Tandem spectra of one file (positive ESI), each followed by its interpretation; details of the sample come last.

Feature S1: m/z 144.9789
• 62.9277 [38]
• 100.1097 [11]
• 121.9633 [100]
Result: Reads as inorganic or metal-containing ion. tR 8.0 min.

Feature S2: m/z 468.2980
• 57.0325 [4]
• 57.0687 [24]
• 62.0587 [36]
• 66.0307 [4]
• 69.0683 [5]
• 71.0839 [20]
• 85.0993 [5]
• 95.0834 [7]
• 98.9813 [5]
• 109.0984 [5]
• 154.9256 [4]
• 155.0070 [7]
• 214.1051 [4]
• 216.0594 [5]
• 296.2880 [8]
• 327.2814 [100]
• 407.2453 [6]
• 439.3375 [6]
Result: Losses from the precursor: C2H8NO4P to 327.2814. Low-mass fragments fit 71.0839 C5H11+, 62.0587 C2H8NO+, 57.0687 C4H9+. tR 8.0 min.

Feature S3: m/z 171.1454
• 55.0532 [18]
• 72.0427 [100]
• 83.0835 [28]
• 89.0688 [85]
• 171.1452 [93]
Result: Unassigned. tR 8.0 min.

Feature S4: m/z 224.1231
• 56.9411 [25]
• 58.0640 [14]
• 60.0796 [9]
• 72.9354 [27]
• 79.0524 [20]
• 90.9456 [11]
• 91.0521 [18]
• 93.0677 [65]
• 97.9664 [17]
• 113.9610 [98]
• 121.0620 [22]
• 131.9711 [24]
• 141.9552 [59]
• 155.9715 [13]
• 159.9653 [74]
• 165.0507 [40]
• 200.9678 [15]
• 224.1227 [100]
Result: Losses from the precursor: C3H9N to 165.0507. Low-mass fragments fit 60.0796 C3H10N+, 58.0640 C3H8N+. tR 8.0 min.

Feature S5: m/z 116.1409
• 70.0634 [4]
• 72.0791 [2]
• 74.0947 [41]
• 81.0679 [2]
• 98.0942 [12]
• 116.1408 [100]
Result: Losses from the precursor: C3H6 to 74.0947. Low-mass fragments fit 74.0947 C4H12N+. tR 8.0 min.

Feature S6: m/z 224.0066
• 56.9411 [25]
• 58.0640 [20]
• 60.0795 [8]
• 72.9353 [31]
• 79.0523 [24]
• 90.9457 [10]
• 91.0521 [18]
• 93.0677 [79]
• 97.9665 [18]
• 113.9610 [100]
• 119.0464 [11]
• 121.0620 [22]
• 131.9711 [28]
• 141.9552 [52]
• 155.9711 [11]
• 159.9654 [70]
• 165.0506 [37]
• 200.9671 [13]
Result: Reads as inorganic or metal-containing ion. tR 7.9 min.

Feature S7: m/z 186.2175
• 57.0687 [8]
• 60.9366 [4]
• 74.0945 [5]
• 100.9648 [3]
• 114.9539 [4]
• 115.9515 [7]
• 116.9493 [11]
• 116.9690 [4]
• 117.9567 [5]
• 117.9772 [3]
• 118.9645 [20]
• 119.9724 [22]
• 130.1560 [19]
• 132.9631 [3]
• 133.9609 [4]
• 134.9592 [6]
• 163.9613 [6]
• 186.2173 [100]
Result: Losses from the precursor: C4H8 to 130.1560. tR 8.0 min.

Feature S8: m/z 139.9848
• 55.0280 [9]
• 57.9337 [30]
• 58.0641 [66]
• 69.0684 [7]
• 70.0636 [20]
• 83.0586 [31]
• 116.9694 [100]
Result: No annotation. tR 8.0 min.

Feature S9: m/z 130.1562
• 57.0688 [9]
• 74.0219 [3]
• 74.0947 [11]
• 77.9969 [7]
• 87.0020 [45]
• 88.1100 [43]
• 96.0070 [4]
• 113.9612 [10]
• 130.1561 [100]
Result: Losses from the precursor: C3H6 to 88.1100, C4H8 to 74.0947. Low-mass fragments fit 57.0688 C4H9+. tR 8.0 min.

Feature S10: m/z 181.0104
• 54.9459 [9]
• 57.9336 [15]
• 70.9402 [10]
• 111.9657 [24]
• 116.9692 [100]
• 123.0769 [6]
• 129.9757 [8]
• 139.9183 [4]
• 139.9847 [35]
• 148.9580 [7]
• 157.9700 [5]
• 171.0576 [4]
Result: Reads as inorganic or metal-containing ion. tR 8.0 min.

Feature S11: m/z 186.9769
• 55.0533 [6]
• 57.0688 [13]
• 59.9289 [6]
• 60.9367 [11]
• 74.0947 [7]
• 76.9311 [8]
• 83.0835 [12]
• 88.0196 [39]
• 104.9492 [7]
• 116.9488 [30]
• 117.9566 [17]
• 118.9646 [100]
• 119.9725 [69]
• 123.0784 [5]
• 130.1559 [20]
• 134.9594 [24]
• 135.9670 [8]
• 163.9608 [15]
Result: Reads as inorganic or metal-containing ion. tR 8.0 min.

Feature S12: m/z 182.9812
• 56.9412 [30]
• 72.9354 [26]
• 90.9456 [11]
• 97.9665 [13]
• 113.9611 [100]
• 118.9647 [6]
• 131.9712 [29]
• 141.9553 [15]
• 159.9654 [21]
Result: Reads as inorganic or metal-containing ion. tR 8.0 min.

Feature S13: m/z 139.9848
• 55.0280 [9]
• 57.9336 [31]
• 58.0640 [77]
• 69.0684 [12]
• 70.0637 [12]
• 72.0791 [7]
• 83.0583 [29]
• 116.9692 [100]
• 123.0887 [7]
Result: Not annotated. tR 7.9 min.

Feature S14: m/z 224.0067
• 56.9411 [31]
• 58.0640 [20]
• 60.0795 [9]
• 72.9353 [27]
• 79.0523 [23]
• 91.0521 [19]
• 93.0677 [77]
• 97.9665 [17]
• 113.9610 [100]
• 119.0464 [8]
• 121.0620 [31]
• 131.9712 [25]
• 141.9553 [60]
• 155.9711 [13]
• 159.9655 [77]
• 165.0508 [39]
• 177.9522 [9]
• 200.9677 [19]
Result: Reads as inorganic or metal-containing ion. tR 8.0 min.

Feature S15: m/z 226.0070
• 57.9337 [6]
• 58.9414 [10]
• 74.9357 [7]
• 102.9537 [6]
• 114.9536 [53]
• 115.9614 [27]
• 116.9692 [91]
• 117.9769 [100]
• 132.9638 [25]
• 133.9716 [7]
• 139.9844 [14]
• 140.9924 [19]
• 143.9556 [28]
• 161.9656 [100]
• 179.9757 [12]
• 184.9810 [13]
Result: Reads as inorganic or metal-containing ion. tR 7.9 min.

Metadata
Species: Mus musculus
MS platform: Q Exactive
Study: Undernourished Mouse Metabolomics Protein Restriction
